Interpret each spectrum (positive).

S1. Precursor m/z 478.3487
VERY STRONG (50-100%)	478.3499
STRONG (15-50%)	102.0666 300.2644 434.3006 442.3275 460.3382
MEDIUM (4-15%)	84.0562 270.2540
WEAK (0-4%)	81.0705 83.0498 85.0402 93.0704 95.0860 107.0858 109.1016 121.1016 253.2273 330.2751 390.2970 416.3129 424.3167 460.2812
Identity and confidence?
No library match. Formula: undetermined. Small ions: 109.1016 C8H13+, 107.0858 C8H11+, 102.0666 C3H8N3O+, 95.0860 C7H11+, 93.0704 C7H9+, 85.0402 C3H5N2O+, 84.0562 C3H6N3+, 83.0498 C5H7O+, 81.0705 C6H9+. Eluted at 353 s.

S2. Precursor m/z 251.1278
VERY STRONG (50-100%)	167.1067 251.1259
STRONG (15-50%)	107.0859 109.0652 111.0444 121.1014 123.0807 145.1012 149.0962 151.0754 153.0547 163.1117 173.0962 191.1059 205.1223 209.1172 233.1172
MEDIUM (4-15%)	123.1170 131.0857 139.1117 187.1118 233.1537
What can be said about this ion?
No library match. Formula: undetermined. Precursor loses H2O to 233.1172, C2H2O to 209.1172, CH2O2 to 205.1223, CH2O2 + H2O to 187.1118. Small ions: 131.0857 C10H11+, 123.1170 C9H15+, 111.0444 C6H7O2+, 109.0652 C7H9O+, 107.0859 C8H11+. Eluted at 351 s.

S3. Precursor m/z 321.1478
VERY STRONG (50-100%)	111.1172 [C8H15+] 196.1333 [C11H18NO2+ (C2H7NO3S lost)]
STRONG (15-50%)	95.0860 [C7H11+] 121.1014 139.1118 [C9H15O+ (C4H10N2O4S lost)] 168.1383 [C10H18NO+ (C3H7NO4S lost)]
MEDIUM (4-15%)	79.0549 [C6H7+] 81.0705 [C6H9+] 93.0704 [C7H9+] 97.0652 [C6H9O+] 123.0807 126.0221 [C2H8NO3S+ (C11H17NO2 lost)] 164.0705 [C9H10NO2+ (C4H15NO3S lost)] 257.1534 285.1487 303.1588
WEAK (0-4%)	83.0497 107.0861 109.0652 243.1379 275.1636 303.1242
Annotation?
Tentative composition C13H25N2O5S+. Confidence 0.56. Eluted at 350 s.
Chance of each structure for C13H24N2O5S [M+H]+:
- CCCCCCC=CC(=O)NCC(=O)NCCS(=O)(=O)O (in silico), p=14%
- something else, p=86%

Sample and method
Source given for the study: environmental samples
Instrument: Q Exactive
Method: positive mode
Extract: PPL solid-phase extraction
Material: seawater dissolved organic matter
Title: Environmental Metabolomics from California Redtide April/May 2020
